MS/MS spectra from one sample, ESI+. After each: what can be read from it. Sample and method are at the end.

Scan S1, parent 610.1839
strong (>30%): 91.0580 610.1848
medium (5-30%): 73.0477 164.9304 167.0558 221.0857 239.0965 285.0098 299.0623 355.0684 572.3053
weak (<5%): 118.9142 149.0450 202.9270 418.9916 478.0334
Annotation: Likely siloxane background ion. tR 24.9 min.

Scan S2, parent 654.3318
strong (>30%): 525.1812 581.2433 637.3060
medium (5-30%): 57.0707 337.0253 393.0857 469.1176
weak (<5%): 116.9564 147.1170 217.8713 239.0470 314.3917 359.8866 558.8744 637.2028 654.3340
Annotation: Assigned ions: 637.3060 C33H51O8P2+, 581.2433 C29H43O8P2+, 525.1812 C25H35O8P2+, 469.1176 C21H27O8P2+, 337.0253 C11H15O8P2+, 57.0707 C4H9+. [M+NH4]+ of C33H50O8P2; best candidate, uncertain: CC(C)(C)c1ccc(OP2(=O)OCC3(CO2)COP(=O)(Oc2ccc(C(C)(C)C)cc2C(C)(C)C)OC3)c(C(C)(C)C)c1. Class: Organic phosphoric acids and derivatives. tR 24.9 min.
Structure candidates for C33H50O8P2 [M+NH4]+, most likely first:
- CC(C)(C)c1ccc(OP2(=O)OCC3(CO2)COP(=O)(Oc2ccc(C(C)(C)C)cc2C(C)(C)C)OC3)c(C(C)(C)C)c1 (0.65)
- none of these (0.35)

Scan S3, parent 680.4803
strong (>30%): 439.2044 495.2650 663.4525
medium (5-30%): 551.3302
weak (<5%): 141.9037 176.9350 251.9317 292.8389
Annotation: Tentative composition C42H67NO4P+. Another ion of the same compound would help confirm this. tR 24.9 min.

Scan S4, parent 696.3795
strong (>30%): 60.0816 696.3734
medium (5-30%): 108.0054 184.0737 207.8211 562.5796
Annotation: Small ions: 60.0816 C3H10N+. Tentative formulas, best first: C32H58NO15+ (score 0.44, explains 75%). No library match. tR 24.9 min.

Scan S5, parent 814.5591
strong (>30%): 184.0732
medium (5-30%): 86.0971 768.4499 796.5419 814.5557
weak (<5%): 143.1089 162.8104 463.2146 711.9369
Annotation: Composition C44H81NO10P+; not identified further. Class: Glycerophospholipids. tR 24.9 min.
Structure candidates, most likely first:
- p-isopgf2-pc, CCCCCCCCCCCCCCCC(=O)OCC(COP(=O)([O-])OCC[N+](C)(C)C)OC(=O)CCCC=CCC1C(O)CC(O)C1C=CC(O)CCCCC as [M+H-H2O]+ (0.20)
- CCCCCCCCCCCCCCC=COCC(COP(=O)([O-])OCC[N+](C)(C)C)OC(=O)CCCC=CCC1C(O)CC(=O)C1C=CC(O)CCCCC as [M+H]+ (0.08)
- CCCCCCC=CCCCCCCCCC=COCC(COP(=O)([O-])OCC[N+](C)(C)C)OC(=O)CC=CCC1C(O)CC(O)C1C=CC(O)CCCCC as [M+H]+ (0.04)
- none of these (0.68)

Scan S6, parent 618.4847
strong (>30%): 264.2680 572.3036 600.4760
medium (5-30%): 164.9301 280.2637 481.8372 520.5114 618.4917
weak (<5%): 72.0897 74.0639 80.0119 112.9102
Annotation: Neutral losses: H2O to 600.4760, H3PO4 to 520.5114. Composition C34H69NO6P+; not identified further. A better scan would help confirm this. tR 24.9 min.

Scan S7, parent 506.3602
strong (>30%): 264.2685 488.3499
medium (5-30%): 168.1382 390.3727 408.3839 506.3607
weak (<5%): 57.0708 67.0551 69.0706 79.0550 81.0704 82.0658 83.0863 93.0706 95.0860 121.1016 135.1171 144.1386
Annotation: Assigned ions: 408.3839 C26H50NO2+, 168.1382 C10H18NO+. Composition C26H53NO6P+; not identified further. tR 25.0 min.

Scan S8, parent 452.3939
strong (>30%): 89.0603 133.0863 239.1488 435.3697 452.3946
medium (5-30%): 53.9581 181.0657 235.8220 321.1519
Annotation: Neutral losses: NH3 to 435.3697. Composition C24H54NO6+; not identified further. Class: Organooxygen compounds. tR 25.0 min.

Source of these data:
Instrument: Q Exactive
Preparation in this study: Mouse whole brain chloroform lipid extract diluted 3x; reverse phase LC, Q Exactive, positive electrospray, MS/MS with inclusion list at several collision energies.
Study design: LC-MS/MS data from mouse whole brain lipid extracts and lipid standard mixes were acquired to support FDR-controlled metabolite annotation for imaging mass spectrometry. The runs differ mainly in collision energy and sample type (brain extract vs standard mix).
Sample: material: lipid standard mix; run type: standard; method: reverse phase LC, Q Exactive, positive mode
Project: MetaboLights MTBLS378 - GNPS FDR-controlled metabolite annotation for high-resolution imaging mass spectrometry imaging MS (LC-MS assay)
Tags: GNPS Metabolomics MetaboLights
